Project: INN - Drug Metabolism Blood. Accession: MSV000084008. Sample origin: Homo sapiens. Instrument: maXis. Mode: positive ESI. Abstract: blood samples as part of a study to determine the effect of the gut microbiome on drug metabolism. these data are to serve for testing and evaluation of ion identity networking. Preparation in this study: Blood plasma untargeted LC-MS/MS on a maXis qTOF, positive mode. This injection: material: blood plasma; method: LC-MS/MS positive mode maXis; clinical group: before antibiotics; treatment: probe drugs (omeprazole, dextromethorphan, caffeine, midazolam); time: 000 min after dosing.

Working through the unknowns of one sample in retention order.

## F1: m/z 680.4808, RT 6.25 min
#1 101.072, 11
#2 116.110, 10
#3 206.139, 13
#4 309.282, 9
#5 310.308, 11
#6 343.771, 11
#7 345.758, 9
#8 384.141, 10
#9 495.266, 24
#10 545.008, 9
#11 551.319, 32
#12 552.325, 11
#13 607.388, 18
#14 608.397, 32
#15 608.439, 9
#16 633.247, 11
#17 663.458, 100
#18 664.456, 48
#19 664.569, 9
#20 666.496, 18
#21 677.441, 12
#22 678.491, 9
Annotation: Ion formula probably C42H67NO4P+. A better scan would help confirm this. (p = 0.78).
Annotated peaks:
  310.308 C20H40NO+
  495.266 C30H40O4P+
  552.325 C33H47NO4P+
  607.388 C38H56O4P+ (C4H11N lost)
  663.458 C42H64O4P+ (NH3 lost)
  664.456 C41H63NO4P+ (CH4 lost)

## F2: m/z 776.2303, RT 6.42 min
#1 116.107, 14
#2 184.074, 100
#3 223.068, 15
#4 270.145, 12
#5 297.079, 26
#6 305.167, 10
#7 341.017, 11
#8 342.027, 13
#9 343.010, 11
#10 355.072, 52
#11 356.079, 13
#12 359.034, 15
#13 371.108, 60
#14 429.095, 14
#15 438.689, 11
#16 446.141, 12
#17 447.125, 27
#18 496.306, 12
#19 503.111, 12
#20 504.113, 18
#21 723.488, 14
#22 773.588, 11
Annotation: Reads as siloxane background ion. A better scan would help confirm this. (p = 0.77)

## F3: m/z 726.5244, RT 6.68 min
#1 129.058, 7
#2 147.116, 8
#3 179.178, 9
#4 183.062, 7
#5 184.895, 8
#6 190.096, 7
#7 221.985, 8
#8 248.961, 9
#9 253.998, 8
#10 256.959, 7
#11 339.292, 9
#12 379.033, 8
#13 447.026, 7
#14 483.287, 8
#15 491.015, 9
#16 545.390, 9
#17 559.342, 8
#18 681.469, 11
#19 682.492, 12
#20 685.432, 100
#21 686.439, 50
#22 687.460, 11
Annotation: Neutral losses: C2H7N to 681.469. No formula scored well. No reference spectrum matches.

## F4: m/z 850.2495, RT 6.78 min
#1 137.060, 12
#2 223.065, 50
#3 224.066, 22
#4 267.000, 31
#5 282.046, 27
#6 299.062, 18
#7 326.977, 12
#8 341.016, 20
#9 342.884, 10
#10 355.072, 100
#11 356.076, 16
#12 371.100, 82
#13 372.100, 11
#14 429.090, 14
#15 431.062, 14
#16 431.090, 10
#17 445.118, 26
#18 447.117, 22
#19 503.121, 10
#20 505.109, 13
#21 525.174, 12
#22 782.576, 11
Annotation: Reads as siloxane background ion. A better scan would help confirm this. (p = 0.93)

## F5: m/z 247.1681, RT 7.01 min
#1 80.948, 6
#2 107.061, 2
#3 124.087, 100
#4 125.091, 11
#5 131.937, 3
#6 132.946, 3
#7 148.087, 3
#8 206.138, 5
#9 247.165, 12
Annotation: Ion formula probably C12H19N6+. A better scan would help confirm this. (p = 0.89).
Annotated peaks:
  124.087 C6H10N3+
  206.138 C10H16N5+ (C2H3N lost)
  247.165 precursor

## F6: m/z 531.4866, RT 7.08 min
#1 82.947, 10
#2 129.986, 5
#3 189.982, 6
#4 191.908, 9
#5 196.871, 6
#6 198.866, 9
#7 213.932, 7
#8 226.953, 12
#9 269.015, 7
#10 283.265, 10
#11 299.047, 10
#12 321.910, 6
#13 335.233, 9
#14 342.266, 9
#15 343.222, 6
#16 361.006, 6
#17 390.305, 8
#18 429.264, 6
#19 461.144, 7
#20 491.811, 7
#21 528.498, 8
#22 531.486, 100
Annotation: Ion formula C32H64N2NaO2+; adduct and structure open. This ion alone may not settle the call.

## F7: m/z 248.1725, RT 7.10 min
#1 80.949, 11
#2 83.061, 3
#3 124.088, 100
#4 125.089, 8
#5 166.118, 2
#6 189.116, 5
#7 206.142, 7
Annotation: Ion formula probably C12H19N6+. The selected precursor is its M+1 isotope peak. (p = 0.84)

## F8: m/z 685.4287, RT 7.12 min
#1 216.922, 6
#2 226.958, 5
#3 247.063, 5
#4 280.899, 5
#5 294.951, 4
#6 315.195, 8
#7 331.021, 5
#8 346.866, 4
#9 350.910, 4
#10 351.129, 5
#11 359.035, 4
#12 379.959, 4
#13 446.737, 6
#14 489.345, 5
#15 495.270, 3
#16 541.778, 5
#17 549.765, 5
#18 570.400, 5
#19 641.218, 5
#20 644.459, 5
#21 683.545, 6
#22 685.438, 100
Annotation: Reads as siloxane background ion. A better scan would help confirm this. (p = 0.67)

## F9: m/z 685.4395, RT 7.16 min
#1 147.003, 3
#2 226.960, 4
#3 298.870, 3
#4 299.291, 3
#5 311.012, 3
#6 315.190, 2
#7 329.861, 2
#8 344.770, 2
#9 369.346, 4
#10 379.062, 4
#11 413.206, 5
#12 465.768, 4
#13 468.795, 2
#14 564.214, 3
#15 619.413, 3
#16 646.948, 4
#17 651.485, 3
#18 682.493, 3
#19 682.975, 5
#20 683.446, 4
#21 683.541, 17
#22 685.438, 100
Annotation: Reads as siloxane background ion. A better scan would help confirm this. (p = 0.91)

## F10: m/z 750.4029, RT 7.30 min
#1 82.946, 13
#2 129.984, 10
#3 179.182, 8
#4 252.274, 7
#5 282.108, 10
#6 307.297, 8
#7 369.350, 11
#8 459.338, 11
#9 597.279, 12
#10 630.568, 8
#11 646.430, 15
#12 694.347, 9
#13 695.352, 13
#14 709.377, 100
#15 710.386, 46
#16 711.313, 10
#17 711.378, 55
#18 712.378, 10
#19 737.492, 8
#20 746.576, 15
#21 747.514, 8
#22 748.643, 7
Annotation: Formula candidates: C46H56NO8+ 0.13. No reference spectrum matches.

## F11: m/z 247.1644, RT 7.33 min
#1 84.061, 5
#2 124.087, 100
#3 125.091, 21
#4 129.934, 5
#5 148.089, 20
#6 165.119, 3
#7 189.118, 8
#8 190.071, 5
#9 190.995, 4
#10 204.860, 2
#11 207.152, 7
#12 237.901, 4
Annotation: Ion formula probably C12H19N6+. A better scan would help confirm this. (p = 0.89).
Annotated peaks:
  124.087 C6H10N3+

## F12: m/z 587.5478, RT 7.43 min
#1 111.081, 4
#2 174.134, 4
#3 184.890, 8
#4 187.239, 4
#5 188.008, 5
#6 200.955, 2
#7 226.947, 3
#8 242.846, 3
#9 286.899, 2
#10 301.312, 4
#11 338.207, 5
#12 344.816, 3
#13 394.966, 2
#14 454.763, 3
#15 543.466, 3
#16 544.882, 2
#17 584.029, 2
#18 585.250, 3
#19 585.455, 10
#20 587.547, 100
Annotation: Ion formula probably C36H72N2NaO2+. This ion alone may not settle the call.

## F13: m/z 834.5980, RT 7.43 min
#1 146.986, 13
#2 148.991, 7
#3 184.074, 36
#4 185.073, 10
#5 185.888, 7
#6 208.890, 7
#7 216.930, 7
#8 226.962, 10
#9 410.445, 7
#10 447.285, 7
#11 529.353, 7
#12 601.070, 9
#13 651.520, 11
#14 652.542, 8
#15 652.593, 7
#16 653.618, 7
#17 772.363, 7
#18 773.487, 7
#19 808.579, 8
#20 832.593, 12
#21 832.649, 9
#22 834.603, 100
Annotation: Ion formula C48H85NO8P+; adduct and structure open. A better scan would help confirm this.

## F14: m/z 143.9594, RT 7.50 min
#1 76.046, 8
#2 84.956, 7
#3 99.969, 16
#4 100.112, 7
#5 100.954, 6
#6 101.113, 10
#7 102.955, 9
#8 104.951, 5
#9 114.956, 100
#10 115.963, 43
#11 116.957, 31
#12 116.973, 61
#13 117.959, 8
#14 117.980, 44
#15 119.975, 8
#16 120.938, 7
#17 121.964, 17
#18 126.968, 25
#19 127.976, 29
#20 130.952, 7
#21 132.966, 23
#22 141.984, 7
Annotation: Reads as inorganic or metal-containing ion. (p = 0.80)

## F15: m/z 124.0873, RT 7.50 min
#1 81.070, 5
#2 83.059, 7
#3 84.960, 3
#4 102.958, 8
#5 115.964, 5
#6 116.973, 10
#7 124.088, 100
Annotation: Reads as inorganic or metal-containing ion. A better scan would help confirm this. (p = 0.77)

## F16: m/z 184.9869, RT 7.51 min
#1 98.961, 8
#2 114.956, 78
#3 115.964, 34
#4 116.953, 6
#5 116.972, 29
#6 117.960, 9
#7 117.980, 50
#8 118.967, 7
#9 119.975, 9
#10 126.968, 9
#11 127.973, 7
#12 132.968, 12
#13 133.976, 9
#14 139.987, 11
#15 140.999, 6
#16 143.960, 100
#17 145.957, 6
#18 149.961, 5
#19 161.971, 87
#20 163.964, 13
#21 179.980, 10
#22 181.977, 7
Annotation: Reads as inorganic or metal-containing ion. (p = 0.80)

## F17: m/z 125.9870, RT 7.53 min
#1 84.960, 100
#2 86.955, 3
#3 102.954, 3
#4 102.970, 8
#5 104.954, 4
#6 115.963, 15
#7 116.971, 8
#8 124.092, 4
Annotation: Reads as inorganic or metal-containing ion. (p = 0.80)

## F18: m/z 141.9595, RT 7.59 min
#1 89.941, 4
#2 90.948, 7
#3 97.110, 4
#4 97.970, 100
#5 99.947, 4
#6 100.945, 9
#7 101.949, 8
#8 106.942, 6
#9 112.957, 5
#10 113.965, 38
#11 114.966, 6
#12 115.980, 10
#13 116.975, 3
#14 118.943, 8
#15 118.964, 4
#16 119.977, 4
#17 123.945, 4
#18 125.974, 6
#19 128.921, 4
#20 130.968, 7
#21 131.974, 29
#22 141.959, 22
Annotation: Reads as inorganic or metal-containing ion. (p = 0.80)

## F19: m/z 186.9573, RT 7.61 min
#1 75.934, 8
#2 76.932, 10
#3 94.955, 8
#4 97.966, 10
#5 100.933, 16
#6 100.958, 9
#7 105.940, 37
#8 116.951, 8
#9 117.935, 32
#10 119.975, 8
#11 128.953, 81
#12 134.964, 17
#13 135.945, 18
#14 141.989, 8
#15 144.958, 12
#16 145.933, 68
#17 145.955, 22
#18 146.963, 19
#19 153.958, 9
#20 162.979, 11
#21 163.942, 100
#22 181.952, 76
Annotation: Reads as inorganic or metal-containing ion. (p = 0.80)

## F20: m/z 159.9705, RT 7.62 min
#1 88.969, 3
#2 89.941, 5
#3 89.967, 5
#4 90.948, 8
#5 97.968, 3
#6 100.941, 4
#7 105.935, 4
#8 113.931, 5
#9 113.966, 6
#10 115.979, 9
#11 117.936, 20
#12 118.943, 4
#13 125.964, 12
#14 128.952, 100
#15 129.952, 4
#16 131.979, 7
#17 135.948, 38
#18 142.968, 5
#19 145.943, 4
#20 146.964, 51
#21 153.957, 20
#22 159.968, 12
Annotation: Reads as inorganic or metal-containing ion. (p = 0.80)

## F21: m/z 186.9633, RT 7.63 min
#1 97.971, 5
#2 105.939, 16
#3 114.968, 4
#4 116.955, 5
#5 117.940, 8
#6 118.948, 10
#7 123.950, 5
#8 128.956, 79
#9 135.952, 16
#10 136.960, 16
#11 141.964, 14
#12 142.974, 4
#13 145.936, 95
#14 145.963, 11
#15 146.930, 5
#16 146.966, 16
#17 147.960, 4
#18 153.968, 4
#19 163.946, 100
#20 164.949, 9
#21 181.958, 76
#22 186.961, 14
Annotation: Reads as inorganic or metal-containing ion. (p = 0.80)
